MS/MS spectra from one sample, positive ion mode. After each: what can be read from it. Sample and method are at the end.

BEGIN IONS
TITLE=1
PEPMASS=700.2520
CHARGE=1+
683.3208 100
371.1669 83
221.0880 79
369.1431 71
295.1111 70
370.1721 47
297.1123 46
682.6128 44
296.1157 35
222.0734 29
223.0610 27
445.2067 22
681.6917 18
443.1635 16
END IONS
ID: Reads as siloxane background ion. A better scan would help confirm this. (p = 0.93). Retention time: 63.9 min.

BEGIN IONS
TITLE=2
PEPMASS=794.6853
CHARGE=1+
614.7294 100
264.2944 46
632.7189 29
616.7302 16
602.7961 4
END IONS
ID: The ion is C48H92NO7+. A better scan would help confirm this. Much of the strong signal is not assigned to this ion. Retention time: 63.8 min.

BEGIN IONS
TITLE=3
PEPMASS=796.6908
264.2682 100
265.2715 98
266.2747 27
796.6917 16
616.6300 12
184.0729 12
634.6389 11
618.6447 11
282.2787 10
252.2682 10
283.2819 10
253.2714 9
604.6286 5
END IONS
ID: Tentative composition C48H92NO7+. The selected precursor is its M+2 isotope peak. Retention time: 63.9 min.

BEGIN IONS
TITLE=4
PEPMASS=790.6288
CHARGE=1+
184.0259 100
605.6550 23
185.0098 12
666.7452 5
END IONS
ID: The ion is C44H89NO8P+. A better scan would help confirm this. Much of the strong signal is not assigned to this ion. Retention time: 63.6 min.

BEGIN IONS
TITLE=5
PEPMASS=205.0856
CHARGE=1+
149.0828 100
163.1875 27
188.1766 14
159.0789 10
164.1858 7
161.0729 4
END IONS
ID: Tentative composition C12H13O3+. A better scan would help confirm this. Much of the strong signal is not assigned to this ion. Retention time: 63.8 min.

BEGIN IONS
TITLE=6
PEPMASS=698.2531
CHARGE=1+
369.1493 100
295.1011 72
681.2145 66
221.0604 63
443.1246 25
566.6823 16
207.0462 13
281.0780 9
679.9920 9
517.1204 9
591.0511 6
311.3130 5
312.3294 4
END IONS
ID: Reads as siloxane background ion. A better scan would help confirm this. (p = 0.93). Retention time: 63.9 min.

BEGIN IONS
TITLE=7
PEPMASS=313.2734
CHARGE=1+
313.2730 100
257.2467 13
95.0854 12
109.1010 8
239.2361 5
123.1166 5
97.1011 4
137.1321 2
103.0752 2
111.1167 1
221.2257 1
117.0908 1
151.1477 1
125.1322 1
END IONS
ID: Probably MG 16:0, C19H38O4, as [M+H-H2O]+. (p = 0.74). Retention time: 63.7 min.
Annotated peaks: 95.0854 C7H11+ | 97.1011 C7H13+ | 103.0752 C5H11O2+ | 109.1010 C8H13+ | 111.1167 C8H15+ | 117.0908 C6H13O2+ | 123.1166 C9H15+ | 125.1322 C9H17+ | 137.1321 C10H17+ | 151.1477 C11H19+ | 221.2257 C16H29+ | 239.2361 C16H31O+ | 257.2467 C16H33O2+ | 313.2730 C19H37O3+ (precursor)

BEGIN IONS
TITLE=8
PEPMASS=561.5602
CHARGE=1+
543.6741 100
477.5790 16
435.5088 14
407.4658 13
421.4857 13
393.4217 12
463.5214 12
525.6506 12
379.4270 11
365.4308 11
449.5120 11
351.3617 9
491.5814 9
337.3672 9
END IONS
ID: Tentative composition C38H73O2+. A better scan would help confirm this. Much of the strong signal is not assigned to this ion. Retention time: 63.7 min.

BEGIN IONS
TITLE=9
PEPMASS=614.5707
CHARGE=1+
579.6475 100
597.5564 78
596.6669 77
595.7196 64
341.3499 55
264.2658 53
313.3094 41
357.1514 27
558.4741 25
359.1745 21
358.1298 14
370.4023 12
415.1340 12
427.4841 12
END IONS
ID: Tentative composition C37H76NO5+. Retention time: 63.7 min.

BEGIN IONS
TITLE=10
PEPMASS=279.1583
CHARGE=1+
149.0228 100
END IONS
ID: Tentative composition C16H23O4+. Class: Benzene and substituted derivatives. A better scan would help confirm this. (p = 0.86). Retention time: 64.4 min.
Possible structures for C16H22O4 [M+H]+ (probability): Diisobutyl phthalate, CC(C)COC(=O)c1ccccc1C(=O)OCC(C)C 0.22 | Dibutyl phthalate, CCCCOC(=O)c1ccccc1C(=O)OCCCC 0.04 | Octyl hydrogen phthalate, CCCCCCCCOC(=O)c1ccccc1C(=O)O 0.03 | other 0.71
Annotated peaks: 149.0228 C8H5O3+

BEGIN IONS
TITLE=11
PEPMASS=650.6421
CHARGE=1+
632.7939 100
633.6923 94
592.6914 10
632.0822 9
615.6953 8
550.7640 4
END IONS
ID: Tentative composition C42H84NO3+. A better scan would help confirm this. Much of the strong signal is not assigned to this ion. Retention time: 64.0 min.

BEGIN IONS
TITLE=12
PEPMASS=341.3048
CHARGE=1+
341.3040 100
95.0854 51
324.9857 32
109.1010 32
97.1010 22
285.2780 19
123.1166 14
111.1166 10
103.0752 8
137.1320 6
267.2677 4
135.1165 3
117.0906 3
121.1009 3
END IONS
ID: Probably MG 18:0, C21H42O4, as [M+H-H2O]+. (p = 0.81). Retention time: 63.8 min.
Annotated peaks: 95.0854 C7H11+ | 97.1010 C7H13+ | 103.0752 C5H11O2+ | 109.1010 C8H13+ | 111.1166 C8H15+ | 117.0906 C6H13O2+ | 121.1009 C9H13+ | 123.1166 C9H15+ | 135.1165 C10H15+ | 137.1320 C10H17+ | 267.2677 C18H35O+ | 285.2780 C18H37O2+ | 341.3040 C21H41O3+ (precursor)

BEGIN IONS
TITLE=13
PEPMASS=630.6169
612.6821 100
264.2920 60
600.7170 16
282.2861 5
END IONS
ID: The ion is C42H80NO2+. A better scan would help confirm this. Much of the strong signal is not assigned to this ion. Retention time: 64.1 min.

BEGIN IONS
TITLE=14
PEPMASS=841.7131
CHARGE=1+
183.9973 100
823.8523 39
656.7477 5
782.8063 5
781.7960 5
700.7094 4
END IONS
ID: Tentative composition C49H98N2O6P+. A better scan would help confirm this. Much of the strong signal is not assigned to this ion. Retention time: 64.1 min.

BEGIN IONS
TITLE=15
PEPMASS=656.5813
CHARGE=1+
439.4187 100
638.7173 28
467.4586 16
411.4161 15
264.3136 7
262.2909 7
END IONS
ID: The ion is C39H78NO6+. A better scan would help confirm this. Retention time: 64.6 min.

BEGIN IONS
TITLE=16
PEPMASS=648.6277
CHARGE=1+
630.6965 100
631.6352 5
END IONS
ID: The ion is C42H82NO3+. A better scan would help confirm this. Much of the strong signal is not assigned to this ion. Retention time: 64.1 min.

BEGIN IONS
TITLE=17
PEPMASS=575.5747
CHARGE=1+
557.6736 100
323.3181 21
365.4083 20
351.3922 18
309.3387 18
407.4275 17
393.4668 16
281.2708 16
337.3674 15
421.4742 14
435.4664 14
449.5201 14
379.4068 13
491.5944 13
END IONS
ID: The ion is C39H75O2+. Another ion of the same compound would help confirm this. Much of the strong signal is not assigned to this ion. Retention time: 64.5 min.

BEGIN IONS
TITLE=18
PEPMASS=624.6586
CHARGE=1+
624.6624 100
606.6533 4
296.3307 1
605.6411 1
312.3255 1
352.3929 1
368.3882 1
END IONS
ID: C41H86NO2+; most likely C41H85NO2 as [M+H]+. No structure assigned. (p = 0.71). Retention time: 64.3 min.
Annotated peaks: 296.3307 C20H42N+ | 312.3255 C20H42NO+ | 352.3929 C24H50N+ | 368.3882 C24H50NO+ | 606.6533 C41H84NO+ | 624.6624 C41H86NO2+ (precursor)

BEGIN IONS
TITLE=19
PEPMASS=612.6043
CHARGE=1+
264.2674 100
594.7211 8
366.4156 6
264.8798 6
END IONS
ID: Ranked ion formulas (unconfirmed): C42H78NO+ (42% of fragment height). Retention time: 64.2 min.

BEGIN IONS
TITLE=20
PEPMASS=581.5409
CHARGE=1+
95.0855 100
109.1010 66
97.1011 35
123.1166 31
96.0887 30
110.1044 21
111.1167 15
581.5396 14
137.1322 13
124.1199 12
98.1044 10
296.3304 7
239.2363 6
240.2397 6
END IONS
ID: Fragments with one fitting formula: 137.1322 C10H17+, 123.1166 C9H15+, 111.1167 C8H15+, 109.1010 C8H13+, 97.1011 C7H13+, 95.0855 C7H11+. Retention time: 63.9 min.

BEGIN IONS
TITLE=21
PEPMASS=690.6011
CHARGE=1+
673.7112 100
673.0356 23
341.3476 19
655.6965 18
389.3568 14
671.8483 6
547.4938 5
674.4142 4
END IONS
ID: The ion is C43H80NO5+. A better scan would help confirm this. Much of the strong signal is not assigned to this ion. Retention time: 63.9 min.

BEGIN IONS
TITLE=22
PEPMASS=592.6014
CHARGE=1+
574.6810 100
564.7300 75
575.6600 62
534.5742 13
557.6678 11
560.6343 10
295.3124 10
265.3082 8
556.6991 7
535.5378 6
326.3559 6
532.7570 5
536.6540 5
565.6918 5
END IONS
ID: The ion is C39H78NO2+. A better scan would help confirm this. Retention time: 64.6 min.

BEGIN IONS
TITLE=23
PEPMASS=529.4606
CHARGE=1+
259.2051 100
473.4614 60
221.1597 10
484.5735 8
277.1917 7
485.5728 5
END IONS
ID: Tentatively CCCCCCCCCCCCCCCCCCOC(=O)C=Cc1cc(C(C)(C)C)c(O)c(C(C)(C)C)c1 or a related isomer (C35H60O3, [M+H]+). A better scan would help confirm this. (p = 0.64). Retention time: 63.7 min.
Possible structures for C35H60O3 [M+H]+ (probability): CCCCCCCCCCCCCCCCCCOC(=O)C=Cc1cc(C(C)(C)C)c(O)c(C(C)(C)C)c1 0.64 | other 0.36
Annotated peaks: 259.2051 C18H27O+

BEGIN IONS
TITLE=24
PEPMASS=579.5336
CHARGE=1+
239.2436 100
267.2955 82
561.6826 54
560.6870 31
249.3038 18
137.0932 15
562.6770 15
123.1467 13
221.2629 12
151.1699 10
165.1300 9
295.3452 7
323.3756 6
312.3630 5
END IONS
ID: The ion is C37H71O4+. A better scan would help confirm this. Retention time: 63.7 min.

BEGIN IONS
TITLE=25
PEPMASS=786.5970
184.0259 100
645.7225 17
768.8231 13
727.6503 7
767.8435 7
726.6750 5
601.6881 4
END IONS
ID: The ion is C44H85NO8P+. A better scan would help confirm this. Much of the strong signal is not assigned to this ion. Retention time: 64.3 min.

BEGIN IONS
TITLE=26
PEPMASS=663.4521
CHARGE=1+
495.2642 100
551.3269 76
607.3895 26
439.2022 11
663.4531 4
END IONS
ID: Likely Tris(2,4-di-tert-butylphenyl)phosphate, CC(C)(C)c1ccc(OP(=O)(Oc2ccc(C(C)(C)C)cc2C(C)(C)C)Oc2ccc(C(C)(C)C)cc2C(C)(C)C)c(C(C)(C)C)c1 or a close isomer (C42H63O4P, [M+H]+). Class: Organic phosphoric acids and derivatives. (p = 0.75). Retention time: 64.5 min.
Possible structures for C42H63O4P [M+H]+ (probability): Tris(2,4-di-tert-butylphenyl)phosphate, CC(C)(C)c1ccc(OP(=O)(Oc2ccc(C(C)(C)C)cc2C(C)(C)C)Oc2ccc(C(C)(C)C)cc2C(C)(C)C)c(C(C)(C)C)c1 0.40 | tris(3,5-ditert-butylphenyl) phosphate, CC(C)(C)c1cc(OP(=O)(Oc2cc(C(C)(C)C)cc(C(C)(C)C)c2)Oc2cc(C(C)(C)C)cc(C(C)(C)C)c2)cc(C(C)(C)C)c1 0.04 | other 0.56
Annotated peaks: 439.2022 C26H32O4P+ | 495.2642 C30H40O4P+ | 551.3269 C34H48O4P+ | 607.3895 C38H56O4P+ | 663.4531 C42H64O4P+ (precursor)

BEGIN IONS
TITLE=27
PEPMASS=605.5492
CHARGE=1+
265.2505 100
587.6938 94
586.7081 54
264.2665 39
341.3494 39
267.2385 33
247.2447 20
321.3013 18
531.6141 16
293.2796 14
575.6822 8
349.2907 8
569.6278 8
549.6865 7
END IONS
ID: Tentative composition C39H73O4+. Retention time: 64.0 min.

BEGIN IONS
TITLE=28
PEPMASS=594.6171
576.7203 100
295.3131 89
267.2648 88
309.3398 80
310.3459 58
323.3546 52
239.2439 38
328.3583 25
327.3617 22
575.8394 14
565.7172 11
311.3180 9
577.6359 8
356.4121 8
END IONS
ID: The ion is C39H80NO2+. A better scan would help confirm this. Retention time: 64.6 min.

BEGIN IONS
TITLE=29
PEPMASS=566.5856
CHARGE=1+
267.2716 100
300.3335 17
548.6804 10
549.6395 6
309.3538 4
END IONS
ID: Tentative composition C37H76NO2+. A better scan would help confirm this. Much of the strong signal is not assigned to this ion. Retention time: 64.1 min.

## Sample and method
Sample origin: Homo sapiens
Acquired on: LTQ Orbitrap Velos
Sample metadata: material: primary lung fibroblasts; method: lipidomics LC-MS/MS, HSST3 column, positive mode; treatment: icMERS-CoV infection; time: 36 h
Dataset: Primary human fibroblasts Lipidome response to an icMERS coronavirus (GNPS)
